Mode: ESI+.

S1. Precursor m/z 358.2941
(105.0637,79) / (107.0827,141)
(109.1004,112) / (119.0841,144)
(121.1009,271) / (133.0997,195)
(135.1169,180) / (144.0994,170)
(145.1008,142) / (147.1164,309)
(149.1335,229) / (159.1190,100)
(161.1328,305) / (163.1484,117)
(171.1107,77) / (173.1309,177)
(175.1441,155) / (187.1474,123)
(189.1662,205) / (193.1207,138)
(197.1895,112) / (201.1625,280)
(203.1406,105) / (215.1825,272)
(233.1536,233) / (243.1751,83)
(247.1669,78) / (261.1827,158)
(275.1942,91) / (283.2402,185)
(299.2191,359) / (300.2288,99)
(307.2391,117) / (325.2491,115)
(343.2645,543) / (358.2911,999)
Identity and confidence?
By mass alone: 147.1164 C11H15+, 145.1008 C11H13+, 135.1169 C10H15+, 121.1009 C9H13+, 109.1004 C8H13+. Retention 309 s.

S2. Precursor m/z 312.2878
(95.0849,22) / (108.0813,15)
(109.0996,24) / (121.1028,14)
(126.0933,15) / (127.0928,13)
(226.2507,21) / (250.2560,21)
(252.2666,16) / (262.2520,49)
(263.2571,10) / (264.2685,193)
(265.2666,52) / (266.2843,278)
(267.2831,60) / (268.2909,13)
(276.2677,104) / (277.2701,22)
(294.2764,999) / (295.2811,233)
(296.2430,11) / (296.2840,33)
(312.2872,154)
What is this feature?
Composition C19H38NO2+; not identified further. A better scan would help confirm this. Retention 315 s.

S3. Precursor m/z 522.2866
(119.0822,42) / (123.0858,43)
(126.0210,71) <C2H8NO3S+> / (147.1195,46) <C8H19S+>
(148.0036,999) <C2H7NNaO3S+> / (150.0015,77) <CH5NNaO6+>
(153.0672,43) / (157.1028,46)
(160.1206,50) / (161.1355,107) <C9H21S+>
(163.1109,58) <C11H15O+> / (169.0910,44)
(189.1683,65) / (192.0397,47)
(199.1454,46) / (201.1559,70)
(213.1606,103) / (215.1737,68)
(227.1793,49) <C17H23+> / (257.2263,46) <C19H29+>
(284.2581,44) <C17H34NO2+> / (285.2561,60) <C21H33+>
(338.1368,66) / (339.2704,111) <C21H39OS+ loss of C5H6NNaO5>
(345.2770,71) / (361.1583,56)
(361.2450,66) / (423.2848,45)
(424.2934,43) / (464.2606,43)
(486.1804,79) / (486.2602,761)
(487.2526,202) / (488.2518,56)
(504.2746,104) <C26H43NNaO5S+ loss of H2O> / (505.2654,67)
What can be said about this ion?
Composition C26H45NNaO6S+; not identified further. Retention 315 s.
Candidates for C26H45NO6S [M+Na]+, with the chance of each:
Taurodeoxycholic acid, CC(CCC(=O)NCCS(=O)(=O)O)C1CCC2C3CCC4CC(O)CCC4(C)C3CC(O)C12C, p=0.09
CC(CCC(=O)NCCS(=O)(=O)O)C1CCC2C1C(C)CC1C2C(O)CC2CC(O)CCC21C, p=0.04
other, p=0.87

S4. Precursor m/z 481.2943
(107.0847,342) <C8H11+> / (109.0997,251)
(121.0998,285) / (126.0204,559)
(133.1016,300) <C10H13+> / (135.1183,368)
(145.1003,339) <C11H13+> / (147.1165,647) <C11H15+>
(149.1333,327) / (159.1168,330) <C12H15+>
(161.1306,446) / (163.1476,288) <C12H19+>
(173.1334,334) / (175.1489,393)
(187.1469,294) <C14H19+> / (189.1635,244) <C14H21+>
(199.1496,388) / (201.1627,433) <C15H21+>
(203.1778,224) <C15H23+> / (208.0636,264)
(213.1622,438) <C16H21+> / (215.1791,691) <C16H23+>
(227.1789,274) <C17H23+> / (253.1940,384) <C19H25+>
(255.2121,558) <C16H31S+> / (257.2262,377) <C19H29+>
(271.2046,324) <C19H27O+> / (271.2356,276)
(281.2281,207) <C18H33S+> / (323.2683,422)
(341.2791,378) / (365.3200,999)
(366.3202,306) / (383.3298,772) <C27H43O+ loss of H2O4S>
(463.2844,254) <C27H43O4S+ loss of H2O> / (466.2968,337)
What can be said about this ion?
Likely formula C27H48O7S ([M+H-2H2O]+, ion C27H45O5S+). Class: Steroids and steroid derivatives. Retention 320 s.

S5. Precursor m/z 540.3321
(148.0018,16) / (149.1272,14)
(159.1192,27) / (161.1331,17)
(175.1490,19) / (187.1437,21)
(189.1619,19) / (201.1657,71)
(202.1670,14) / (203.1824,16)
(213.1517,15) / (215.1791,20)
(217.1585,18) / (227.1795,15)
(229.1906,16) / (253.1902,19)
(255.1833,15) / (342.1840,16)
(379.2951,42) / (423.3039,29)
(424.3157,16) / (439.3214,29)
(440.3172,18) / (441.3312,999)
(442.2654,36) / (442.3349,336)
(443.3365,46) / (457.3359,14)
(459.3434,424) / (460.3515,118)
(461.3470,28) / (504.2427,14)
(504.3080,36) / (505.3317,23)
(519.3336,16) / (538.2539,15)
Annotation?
Ion formula probably C29H50NO6S+. A better scan would help confirm this. Retention 320 s.

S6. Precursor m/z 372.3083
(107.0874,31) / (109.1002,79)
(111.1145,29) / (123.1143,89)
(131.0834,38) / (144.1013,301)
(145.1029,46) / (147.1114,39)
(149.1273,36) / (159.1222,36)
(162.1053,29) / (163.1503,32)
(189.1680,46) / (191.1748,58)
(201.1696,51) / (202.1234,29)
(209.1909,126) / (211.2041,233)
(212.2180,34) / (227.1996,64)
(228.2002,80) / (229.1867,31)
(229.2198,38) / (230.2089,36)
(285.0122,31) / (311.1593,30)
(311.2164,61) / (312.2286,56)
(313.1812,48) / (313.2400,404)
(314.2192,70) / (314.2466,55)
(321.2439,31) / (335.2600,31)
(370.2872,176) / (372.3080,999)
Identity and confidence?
Composition C21H42NO4+; not identified further. A better scan would help confirm this. Retention 321 s.

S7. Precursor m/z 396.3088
(95.0852,150) <C7H11+> / (97.0624,21)
(103.0381,22) <C4H7O3+> / (105.0660,39)
(107.0790,21) / (109.0991,78)
(110.1048,20) / (119.0881,50)
(121.1007,42) <C9H13+> / (123.1146,50)
(125.0979,20) / (133.1025,102)
(135.1117,35) / (137.0956,17) <C9H13O+>
(137.1318,24) <C10H17+> / (144.1010,267) <C7H14NO2+>
(145.0987,34) / (147.1182,100)
(151.1124,25) / (151.1439,36)
(157.0482,22) <C7H9O4+> / (161.1316,75) <C12H17+>
(162.1123,18) <C7H16NO3+> / (165.1261,26) <C11H17O+>
(175.1499,28) / (191.1788,23) <C14H23+>
(193.1958,44) / (213.1123,35) <C11H17O4+ loss of C12H25N>
(217.1938,95) <C16H25+ loss of C7H17NO4> / (218.1922,25)
(235.2046,74) <C16H27O+ loss of C7H15NO3> / (255.1607,22)
(295.1942,20) / (337.2466,33)
(338.2388,24) / (396.3078,999) <precursor>
Best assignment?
Ion formula probably C23H42NO4+. Class: Fatty Acyls. A better scan would help confirm this. Retention 323 s.

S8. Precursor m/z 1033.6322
(201.1647,10) / (245.1901,24)
(253.1946,13) / (255.2100,12)
(257.2272,11) / (271.2065,32)
(365.3180,200) <C27H41+> / (366.3216,60)
(381.3110,10) / (383.3294,999) <C27H43O+>
(384.3323,294) / (385.3372,32)
(399.3231,41) <C27H43O2+> / (400.3284,12)
(401.3387,321) <C27H45O2+> / (402.3426,97)
(403.3443,13) / (419.3529,19)
(441.3378,12) / (463.2853,140)
(464.2879,59) / (465.2842,14)
(479.2800,14) / (480.2758,22)
(481.2962,576) / (482.2983,156)
(483.3010,43) / (837.7040,11)
(855.7092,12) / (873.7188,13)
Annotation?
Ion formula probably C54H97O14S2+. Retention 323 s.

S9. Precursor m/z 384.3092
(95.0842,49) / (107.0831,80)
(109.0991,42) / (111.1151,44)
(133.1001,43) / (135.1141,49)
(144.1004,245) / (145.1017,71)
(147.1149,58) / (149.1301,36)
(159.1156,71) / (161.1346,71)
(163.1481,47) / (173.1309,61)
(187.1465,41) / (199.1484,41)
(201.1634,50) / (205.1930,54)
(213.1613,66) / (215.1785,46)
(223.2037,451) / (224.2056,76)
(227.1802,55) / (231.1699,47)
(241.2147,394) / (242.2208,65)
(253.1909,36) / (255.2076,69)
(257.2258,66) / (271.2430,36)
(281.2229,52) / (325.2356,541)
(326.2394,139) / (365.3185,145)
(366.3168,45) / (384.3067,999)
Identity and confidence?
Mass differences fit C3H9N to 325.2356. By mass alone: 163.1481 C12H19+, 159.1156 C12H15+, 133.1001 C10H13+. Retention 328 s.

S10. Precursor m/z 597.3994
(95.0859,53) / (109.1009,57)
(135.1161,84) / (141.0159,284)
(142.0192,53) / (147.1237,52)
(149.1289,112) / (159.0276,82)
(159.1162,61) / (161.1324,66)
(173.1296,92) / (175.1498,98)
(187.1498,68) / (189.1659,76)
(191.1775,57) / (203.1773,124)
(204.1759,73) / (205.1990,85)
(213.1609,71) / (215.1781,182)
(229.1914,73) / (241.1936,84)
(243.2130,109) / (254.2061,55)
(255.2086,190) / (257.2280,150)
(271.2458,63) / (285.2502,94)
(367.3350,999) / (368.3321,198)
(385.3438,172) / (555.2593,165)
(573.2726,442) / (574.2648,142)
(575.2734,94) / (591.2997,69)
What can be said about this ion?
By mass alone: 161.1324 C12H17+, 159.1162 C12H15+, 147.1237 C5H15N4O+, 135.1161 C10H15+, 109.1009 C8H13+, 95.0859 C7H11+. Retention 330 s.

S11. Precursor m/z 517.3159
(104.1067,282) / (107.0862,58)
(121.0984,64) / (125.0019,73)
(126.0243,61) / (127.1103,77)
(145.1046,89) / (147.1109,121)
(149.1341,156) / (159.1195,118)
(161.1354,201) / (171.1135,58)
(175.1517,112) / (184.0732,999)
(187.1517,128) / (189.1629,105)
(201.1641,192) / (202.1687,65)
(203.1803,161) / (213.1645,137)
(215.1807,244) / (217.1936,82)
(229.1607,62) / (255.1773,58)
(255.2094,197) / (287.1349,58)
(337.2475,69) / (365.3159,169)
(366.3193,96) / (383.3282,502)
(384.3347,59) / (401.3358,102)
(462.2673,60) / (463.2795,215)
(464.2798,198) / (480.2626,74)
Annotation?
By mass alone: 104.1067 C5H14NO+. Possible markers: 104.1067 (choline). Retention 330 s.

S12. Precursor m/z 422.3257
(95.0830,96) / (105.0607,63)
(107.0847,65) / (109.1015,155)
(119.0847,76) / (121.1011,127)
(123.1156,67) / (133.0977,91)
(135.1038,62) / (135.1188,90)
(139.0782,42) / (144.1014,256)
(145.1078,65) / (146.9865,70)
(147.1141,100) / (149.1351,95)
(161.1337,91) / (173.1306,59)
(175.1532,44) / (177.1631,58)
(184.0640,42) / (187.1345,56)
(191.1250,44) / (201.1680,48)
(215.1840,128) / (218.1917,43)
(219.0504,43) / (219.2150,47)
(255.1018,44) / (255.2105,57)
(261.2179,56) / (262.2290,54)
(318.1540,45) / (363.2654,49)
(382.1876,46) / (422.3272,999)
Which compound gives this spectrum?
Ion formula probably C25H44NO4+. Retention 333 s.

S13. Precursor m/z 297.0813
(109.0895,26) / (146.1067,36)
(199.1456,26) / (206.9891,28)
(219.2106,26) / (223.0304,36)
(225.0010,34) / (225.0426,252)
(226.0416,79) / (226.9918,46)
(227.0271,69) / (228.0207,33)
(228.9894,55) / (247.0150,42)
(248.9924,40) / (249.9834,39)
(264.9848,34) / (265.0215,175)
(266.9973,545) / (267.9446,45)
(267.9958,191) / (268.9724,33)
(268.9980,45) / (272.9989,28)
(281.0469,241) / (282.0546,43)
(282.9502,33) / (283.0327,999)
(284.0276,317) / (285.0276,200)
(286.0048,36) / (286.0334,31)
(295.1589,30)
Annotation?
Reads as siloxane background ion. A better scan would help confirm this. Retention 341 s.

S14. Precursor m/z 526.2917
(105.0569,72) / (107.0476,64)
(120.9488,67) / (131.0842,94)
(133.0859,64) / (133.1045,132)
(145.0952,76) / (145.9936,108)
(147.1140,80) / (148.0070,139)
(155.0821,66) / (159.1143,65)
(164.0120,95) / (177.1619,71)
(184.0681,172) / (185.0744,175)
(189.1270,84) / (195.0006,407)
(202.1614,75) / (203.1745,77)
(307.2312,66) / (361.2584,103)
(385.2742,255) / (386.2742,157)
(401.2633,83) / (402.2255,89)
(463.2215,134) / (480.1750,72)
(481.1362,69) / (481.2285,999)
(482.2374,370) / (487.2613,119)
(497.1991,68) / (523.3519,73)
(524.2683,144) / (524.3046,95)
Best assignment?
Ion formula probably C30H36N7O2+. Some main peaks are unassigned, so the spectrum may be mixed. Retention 342 s.

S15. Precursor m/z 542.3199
(104.1052,284) / (105.1082,30)
(124.9997,56) / (146.9821,161) <C2H5NaO4P+>
(148.0079,14) / (184.0725,999)
(185.0746,61) / (258.0922,22)
(337.2722,114) <C21H37O3+> / (338.2765,21)
(359.2601,22) / (361.2628,12)
(417.2743,12) / (439.2212,24)
(483.2457,573) <C23H41NaO7P+ loss of C3H9N> / (484.2511,145)
(485.2533,26) / (526.3304,24)
(527.3275,12) / (542.3217,53) <precursor>
Annotation?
Ion formula probably C26H50NNaO7P+. Class: Glycerophospholipids. Retention 344 s.

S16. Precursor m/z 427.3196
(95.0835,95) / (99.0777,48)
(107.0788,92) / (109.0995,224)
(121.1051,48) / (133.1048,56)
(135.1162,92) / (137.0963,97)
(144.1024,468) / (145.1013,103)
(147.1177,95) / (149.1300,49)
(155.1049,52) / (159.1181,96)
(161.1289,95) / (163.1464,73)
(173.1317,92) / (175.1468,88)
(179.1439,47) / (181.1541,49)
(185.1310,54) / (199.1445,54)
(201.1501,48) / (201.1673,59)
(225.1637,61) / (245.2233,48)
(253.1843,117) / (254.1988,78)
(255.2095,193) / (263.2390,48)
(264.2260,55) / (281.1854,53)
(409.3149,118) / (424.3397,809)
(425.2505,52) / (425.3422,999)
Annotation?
Ion formula probably C28H43O3+. Some main peaks are unassigned, so the spectrum may be mixed. Retention 344 s.

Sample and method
Source given for the study: animalia
MS platform: maXis
Preparation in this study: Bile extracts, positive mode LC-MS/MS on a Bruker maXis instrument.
Material: bile
Method: positive mode LC-MS/MS, maXis
Study: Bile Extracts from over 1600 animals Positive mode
